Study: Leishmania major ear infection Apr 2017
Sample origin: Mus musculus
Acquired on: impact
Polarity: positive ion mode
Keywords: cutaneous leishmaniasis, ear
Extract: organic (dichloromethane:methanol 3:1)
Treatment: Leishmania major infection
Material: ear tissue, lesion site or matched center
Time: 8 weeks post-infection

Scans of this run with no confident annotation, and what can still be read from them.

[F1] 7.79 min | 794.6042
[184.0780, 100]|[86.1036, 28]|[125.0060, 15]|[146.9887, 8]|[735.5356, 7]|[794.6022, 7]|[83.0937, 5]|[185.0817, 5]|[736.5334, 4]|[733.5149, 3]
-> Probably PC O-38:5, C46H84NO7P, as [M+H]+.
Peaks: 794.6022 = C46H85NO7P+ precursor; 735.5356 = C43H76O7P+; 184.0780 = C12H10NO+

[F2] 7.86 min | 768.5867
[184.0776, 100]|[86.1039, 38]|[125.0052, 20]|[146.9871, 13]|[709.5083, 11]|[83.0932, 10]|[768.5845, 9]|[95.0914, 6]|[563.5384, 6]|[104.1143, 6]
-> Probably PC O-36:4, C44H82NO7P, as [M+H]+.
Peaks: 184.0776 = C12H10NO+

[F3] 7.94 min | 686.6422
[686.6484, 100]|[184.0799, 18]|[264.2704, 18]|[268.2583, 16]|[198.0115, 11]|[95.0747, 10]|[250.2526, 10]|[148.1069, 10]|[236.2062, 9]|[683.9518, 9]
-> Best ion formula, uncertain: C45H84NO3+. A better scan would help confirm this.

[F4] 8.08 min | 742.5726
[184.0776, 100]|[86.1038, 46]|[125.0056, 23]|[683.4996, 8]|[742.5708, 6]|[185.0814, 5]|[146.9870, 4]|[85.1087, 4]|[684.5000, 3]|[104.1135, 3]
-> Best ion formula, uncertain: C40H82NNaO7P+. Another ion of the same compound would help confirm this.
Peaks: 742.5708 = C40H82NNaO7P+ precursor; 683.4996 = C37H73NaO7P+; 184.0776 = C12H10NO+

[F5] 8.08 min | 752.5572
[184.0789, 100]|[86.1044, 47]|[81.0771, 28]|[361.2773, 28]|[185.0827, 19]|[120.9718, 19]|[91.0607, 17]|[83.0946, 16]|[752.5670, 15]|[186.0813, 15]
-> Best ion formula, uncertain: C43H79NO7P+.

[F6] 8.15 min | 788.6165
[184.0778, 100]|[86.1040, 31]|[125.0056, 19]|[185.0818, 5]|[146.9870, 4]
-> Probably PC 36:1, C44H86NO8P, as [M+H]+. A better scan would help confirm this.
Peaks: 184.0778 = C12H10NO+

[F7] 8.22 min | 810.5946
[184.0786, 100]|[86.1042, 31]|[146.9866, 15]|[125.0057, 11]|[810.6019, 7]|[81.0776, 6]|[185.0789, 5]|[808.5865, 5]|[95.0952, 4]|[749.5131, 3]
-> Best ion formula, uncertain: C46H85NO8P+. Some main peaks are unassigned, so the spectrum may be mixed.

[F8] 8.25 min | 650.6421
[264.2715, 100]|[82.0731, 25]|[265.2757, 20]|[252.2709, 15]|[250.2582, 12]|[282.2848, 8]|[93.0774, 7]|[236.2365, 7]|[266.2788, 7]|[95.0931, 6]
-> Probably Cer 42:1;O2, C42H83NO3, as [M+H]+.
Peaks: 264.2715 = C18H34N+; 252.2709 = C17H34N+; 236.2365 = C16H30N+

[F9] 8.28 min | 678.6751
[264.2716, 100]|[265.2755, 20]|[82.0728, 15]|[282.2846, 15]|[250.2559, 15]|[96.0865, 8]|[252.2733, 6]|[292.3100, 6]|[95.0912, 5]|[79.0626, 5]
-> A weak lead: Cer 44:1;O2, C44H87NO3, [M+H]+.
Peaks: 264.2716 = C18H34N+; 250.2559 = C17H32N+

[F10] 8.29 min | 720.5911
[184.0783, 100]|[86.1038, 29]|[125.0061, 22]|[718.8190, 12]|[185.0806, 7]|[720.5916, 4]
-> The ion is C40H83NO7P+. A better scan would help confirm this. Some main peaks are unassigned, so the spectrum may be mixed.

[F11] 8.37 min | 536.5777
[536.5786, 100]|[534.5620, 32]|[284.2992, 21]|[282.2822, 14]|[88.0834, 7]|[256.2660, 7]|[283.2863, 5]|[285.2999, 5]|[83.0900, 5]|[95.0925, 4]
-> Best ion formula, uncertain: C36H74NO+.

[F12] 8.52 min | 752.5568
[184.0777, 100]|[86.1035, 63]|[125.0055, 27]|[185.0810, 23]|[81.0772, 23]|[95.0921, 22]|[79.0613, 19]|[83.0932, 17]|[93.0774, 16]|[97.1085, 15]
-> Best ion formula, uncertain: C43H79NO7P+.

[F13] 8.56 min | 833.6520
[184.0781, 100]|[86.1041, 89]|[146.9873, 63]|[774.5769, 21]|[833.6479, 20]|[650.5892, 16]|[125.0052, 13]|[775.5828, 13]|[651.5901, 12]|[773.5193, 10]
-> Best ion formula, uncertain: C47H91N2NaO6P+.
Peaks: 833.6479 = C47H91N2NaO6P+ precursor; 775.5828 = C43H81N2NaO6P+; 774.5769 = C44H82NNaO6P+; 184.0781 = C12H10NO+

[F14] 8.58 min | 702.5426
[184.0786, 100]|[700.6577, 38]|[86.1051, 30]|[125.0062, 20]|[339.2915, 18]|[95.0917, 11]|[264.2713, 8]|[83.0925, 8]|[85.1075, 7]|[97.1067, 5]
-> Best ion formula, uncertain: C39H77NO7P+. Some main peaks are unassigned, so the spectrum may be mixed.

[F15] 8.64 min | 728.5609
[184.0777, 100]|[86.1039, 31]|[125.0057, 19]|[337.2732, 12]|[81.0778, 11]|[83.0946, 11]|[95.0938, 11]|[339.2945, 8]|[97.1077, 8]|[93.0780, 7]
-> Best ion formula, uncertain: C41H79NO7P+.
Peaks: 337.2732 = C21H37O3+; 184.0777 = C12H10NO+

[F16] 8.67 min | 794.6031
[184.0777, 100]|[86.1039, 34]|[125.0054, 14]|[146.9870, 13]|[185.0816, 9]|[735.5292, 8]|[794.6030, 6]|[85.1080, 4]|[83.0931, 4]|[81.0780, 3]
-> Ion C46H85NO7P+, likely [M+H]+ of C46H84NO7P; structure open. Class: Glycerophospholipids.
Peaks: 794.6030 = C46H85NO7P+ precursor; 184.0777 = C12H10NO+

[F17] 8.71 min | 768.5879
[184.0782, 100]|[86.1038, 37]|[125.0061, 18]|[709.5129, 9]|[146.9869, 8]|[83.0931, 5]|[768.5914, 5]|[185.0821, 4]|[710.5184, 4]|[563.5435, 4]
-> Probably PC O-36:4, C44H82NO7P, as [M+H]+.
Peaks: 768.5914 = C44H83NO7P+ precursor; 184.0782 = C12H10NO+

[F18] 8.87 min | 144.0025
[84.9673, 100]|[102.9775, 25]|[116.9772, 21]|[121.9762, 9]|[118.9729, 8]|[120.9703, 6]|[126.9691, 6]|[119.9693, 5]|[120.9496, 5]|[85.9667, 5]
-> Likely inorganic or metal-containing ion.

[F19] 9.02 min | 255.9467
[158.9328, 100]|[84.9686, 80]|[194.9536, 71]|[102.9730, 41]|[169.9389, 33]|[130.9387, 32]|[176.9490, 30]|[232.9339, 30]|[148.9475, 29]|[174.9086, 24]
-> Likely inorganic or metal-containing ion. A better scan would help confirm this.

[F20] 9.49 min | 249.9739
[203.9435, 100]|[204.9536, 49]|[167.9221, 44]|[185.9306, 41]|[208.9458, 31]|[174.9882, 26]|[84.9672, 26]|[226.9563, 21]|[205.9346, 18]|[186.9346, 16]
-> Neutral losses: CH3NO to 204.9536.

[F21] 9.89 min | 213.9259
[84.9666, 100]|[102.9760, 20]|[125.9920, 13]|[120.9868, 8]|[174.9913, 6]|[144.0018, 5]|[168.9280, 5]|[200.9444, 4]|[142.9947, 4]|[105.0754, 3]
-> Likely inorganic or metal-containing ion. A better scan would help confirm this.

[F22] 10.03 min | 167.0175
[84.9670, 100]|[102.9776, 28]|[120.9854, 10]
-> Likely inorganic or metal-containing ion.

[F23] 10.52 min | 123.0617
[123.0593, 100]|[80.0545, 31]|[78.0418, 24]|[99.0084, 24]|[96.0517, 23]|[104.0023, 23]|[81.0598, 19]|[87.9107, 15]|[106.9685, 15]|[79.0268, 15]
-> Neutral losses: HCN to 96.0517, CH3NO to 78.0418.
